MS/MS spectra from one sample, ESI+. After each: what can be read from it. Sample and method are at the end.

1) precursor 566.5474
236.2368 32 = C16H30N+, 254.2500 5, 264.2679 12 = C18H34N+, 518.5221 3
530.5211 4, 548.5386 100 = C36H70NO2+ (H2O lost), 566.5509 26 = precursor
Result: A weak lead: Cer 36:1;O2, C36H71NO3, [M+H]+. Confidence 0.64. It comes off at 7.4 min.

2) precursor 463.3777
137.0602 2 = C8H9O2+, 139.0770 3, 167.0696 5 = C9H11O3+, 177.0897 16
179.0703 2, 193.0864 3 = C11H13O3+, 347.2888 3, 385.3441 3
399.3638 9 = C28H47O+ (CH2O2 + H2O lost), 403.3571 9 = C27H47O2+ (C2H4O2 lost), 409.3527 3, 417.3719 8 = C28H49O2+ (CH2O2 lost)
427.3599 10, 428.3672 2, 445.3669 58 = C29H49O3+ (H2O lost), 446.3718 3
463.3792 100 = precursor
Result: Likely formula C29H50O4 ([M+H]+, ion C29H51O4+). Confidence 0.86. It comes off at 5.0 min.
Candidates for C29H50O4 [M+H]+, with the chance of each: 12% CC1=C(C)C(=O)C2(CCC(C)(O)CCCC(C)CCCC(C)CCCC(C)C)OC2(C)C1=O; 11% Alpha-Tocospiro A, CC(=O)C1(O)C(C)=C(C)C(=O)C12CCC(C)(CCCC(C)CCCC(C)CCCC(C)C)O2; 11% CC1=C(CCC(C)(O)CCCC(C)CCCC(C)CCCC(C)C)C(=O)C2(C)OC2(C)C1=O; 5% CC(=O)C12OC(C)(CCCC(C)CCCC(C)CCCC(C)C)CCC1(O)C(=O)C(C)=C2C; 3% CC1=C2CCC(C)(CCCC(C)CCCC(C)CCCC(C)C)OC23OC3(C)C(C)(O)C1=O; 58% none of these

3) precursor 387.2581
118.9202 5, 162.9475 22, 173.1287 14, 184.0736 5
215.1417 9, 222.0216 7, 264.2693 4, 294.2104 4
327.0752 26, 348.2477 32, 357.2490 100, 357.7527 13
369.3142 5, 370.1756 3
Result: Precursor loses CH2O to 357.2490. Fragments with one fitting formula: 173.1287 C8H17N2O2+. Formula: undetermined. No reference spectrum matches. It comes off at 5.1 min.

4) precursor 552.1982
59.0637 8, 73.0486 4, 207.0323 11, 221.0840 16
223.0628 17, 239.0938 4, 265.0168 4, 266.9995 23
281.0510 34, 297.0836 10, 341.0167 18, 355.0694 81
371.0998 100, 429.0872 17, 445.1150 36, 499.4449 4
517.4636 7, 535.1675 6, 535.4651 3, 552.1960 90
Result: Formula: undetermined. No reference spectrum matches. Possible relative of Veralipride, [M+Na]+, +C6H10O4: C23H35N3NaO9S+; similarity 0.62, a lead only. It comes off at 5.3 min.

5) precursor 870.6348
184.0732 6, 687.5737 3 = C47H75O3+ (C3H15NNaO4P lost), 811.5536 14, 812.6100 52
870.6342 100 = precursor
Result: Likely the lipid PC O-42:6 (C50H90NO7P, [M+Na]+). Confidence 0.87. It comes off at 7.4 min.

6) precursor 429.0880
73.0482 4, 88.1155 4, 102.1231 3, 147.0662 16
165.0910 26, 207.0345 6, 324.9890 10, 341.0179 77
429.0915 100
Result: Reads as siloxane background ion. Confidence 0.95. It comes off at 4.7 min.

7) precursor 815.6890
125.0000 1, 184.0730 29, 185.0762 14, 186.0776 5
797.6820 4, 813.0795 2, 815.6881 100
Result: Best ion formula, uncertain: C47H94N2O6P+. What was isolated is the M+2 isotope of that ion. Confidence 0.53. It comes off at 7.6 min.

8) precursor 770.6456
184.0730 16 = C9H12O4+•, 236.2369 14 = C16H30N+, 250.2509 5, 572.5704 10
574.5904 6 = C39H76NO+ (C6H12O7 lost), 590.5906 40 = C39H76NO2+ (C6H12O6 lost), 608.5914 5, 752.6378 100 = C45H86NO7+ (H2O lost)
Result: Likely the lipid HexCer 39:1;O2 (C45H87NO8, [M+H]+). Confidence 0.90. It comes off at 7.6 min.

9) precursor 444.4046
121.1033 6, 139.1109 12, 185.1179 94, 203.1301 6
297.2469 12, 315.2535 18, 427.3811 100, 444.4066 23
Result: Ion formula C26H54NO4+; adduct and structure open. This ion alone may not settle the call. It comes off at 5.6 min.

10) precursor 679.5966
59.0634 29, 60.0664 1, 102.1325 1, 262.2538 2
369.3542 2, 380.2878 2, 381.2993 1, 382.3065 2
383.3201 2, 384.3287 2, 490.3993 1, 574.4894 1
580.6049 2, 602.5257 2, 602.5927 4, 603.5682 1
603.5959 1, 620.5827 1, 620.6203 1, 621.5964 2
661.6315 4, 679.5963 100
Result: Best ion formula, uncertain: C41H79N2O5+. This ion alone may not settle the call. It comes off at 8.1 min.

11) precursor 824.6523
184.0732 14 = C5H15NO4P+, 652.6017 1 = C44H78NO2+ (C4H13O5P lost), 776.5948 3 = C46H83NO6P+ (C2H8O lost), 813.6832 8
824.6504 100 = precursor
Result: Likely formula C48H90NO7P ([M+H]+, ion C48H91NO7P+). Confidence 0.88. It comes off at 7.6 min.

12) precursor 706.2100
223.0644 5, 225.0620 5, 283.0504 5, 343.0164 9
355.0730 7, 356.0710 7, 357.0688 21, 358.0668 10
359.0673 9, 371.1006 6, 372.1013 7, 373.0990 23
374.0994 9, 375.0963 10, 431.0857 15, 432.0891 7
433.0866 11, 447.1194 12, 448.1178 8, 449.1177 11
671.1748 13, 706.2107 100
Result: Precursor loses H2O + NH3 to 671.1748. Formula: undetermined. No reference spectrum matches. It comes off at 4.7 min.

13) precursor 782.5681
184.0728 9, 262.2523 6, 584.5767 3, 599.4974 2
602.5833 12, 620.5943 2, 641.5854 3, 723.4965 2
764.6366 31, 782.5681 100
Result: Best ion formula, uncertain: C44H81NO8P+. It comes off at 7.5 min.

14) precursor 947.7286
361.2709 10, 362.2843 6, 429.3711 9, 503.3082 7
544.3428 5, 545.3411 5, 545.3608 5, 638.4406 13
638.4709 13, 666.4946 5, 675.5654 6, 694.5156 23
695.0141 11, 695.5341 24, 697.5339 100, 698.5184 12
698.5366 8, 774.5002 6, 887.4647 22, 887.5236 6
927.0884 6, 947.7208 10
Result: Ion formula C58H100NaO8+; adduct and structure open. This ion alone may not settle the call. It comes off at 5.0 min.

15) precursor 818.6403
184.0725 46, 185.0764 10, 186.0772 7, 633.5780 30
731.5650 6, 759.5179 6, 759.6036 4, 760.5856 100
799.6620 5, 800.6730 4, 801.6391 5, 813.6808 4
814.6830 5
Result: Ion formula C47H90NNaO6P+; adduct and structure open. This ion alone may not settle the call. It comes off at 7.6 min.

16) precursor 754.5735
294.3134 1, 307.2978 1, 363.2890 28 = C23H39O3+, 364.2662 1
392.2917 18 = C20H43NO4P+, 486.2947 3, 613.5533 13 = C41H73O3+ (C2H8NO4P lost), 736.5588 2
754.5736 100 = precursor
Result: A weak lead: PE O-38:4, C43H80NO7P, [M+H]+. Confidence 0.60. It comes off at 7.5 min.

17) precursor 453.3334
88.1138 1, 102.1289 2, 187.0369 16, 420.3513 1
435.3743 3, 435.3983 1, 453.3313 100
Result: Tentative formulas, best first: C23H50O6P+ 0.16. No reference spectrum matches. It comes off at 5.4 min.

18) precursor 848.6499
184.0735 12 = C5H15NO4P+, 790.6356 10, 845.9358 1, 848.6539 100 = precursor
Result: Likely formula C50H90NO7P ([M+H]+, ion C50H91NO7P+). Confidence 0.74. It comes off at 7.7 min.

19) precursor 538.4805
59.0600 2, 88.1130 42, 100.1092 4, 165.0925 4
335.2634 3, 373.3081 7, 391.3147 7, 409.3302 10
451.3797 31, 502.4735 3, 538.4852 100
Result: Fragments with one fitting formula: 88.1130 C5H14N+. Tentative formulas, best first: C33H64NO4+ 0.37. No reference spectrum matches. It comes off at 5.5 min.

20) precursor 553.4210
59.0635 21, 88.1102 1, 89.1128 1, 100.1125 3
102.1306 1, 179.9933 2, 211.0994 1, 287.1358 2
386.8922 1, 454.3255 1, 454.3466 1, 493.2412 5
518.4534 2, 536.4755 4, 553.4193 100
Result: Ion formula C31H57N2O6+; adduct and structure open. This ion alone may not settle the call. It comes off at 4.9 min.

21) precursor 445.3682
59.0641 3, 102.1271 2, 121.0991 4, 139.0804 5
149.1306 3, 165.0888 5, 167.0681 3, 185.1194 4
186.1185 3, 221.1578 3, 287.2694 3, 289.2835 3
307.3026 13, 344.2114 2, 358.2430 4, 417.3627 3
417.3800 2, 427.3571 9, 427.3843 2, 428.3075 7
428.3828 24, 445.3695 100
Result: Best ion formula, uncertain: C29H49O3+. Possibly formed in the source. It comes off at 7.9 min.

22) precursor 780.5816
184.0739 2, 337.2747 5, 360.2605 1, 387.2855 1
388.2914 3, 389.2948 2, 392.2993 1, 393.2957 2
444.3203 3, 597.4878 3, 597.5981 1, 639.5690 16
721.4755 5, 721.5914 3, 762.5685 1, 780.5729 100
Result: Best ion formula, uncertain: C45H81NO7P+. Class: Glycerophospholipids. What was isolated is the M+2 isotope of that ion. Confidence 0.87. It comes off at 7.4 min.

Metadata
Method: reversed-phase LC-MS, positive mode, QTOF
Run type: pooled QC
Study: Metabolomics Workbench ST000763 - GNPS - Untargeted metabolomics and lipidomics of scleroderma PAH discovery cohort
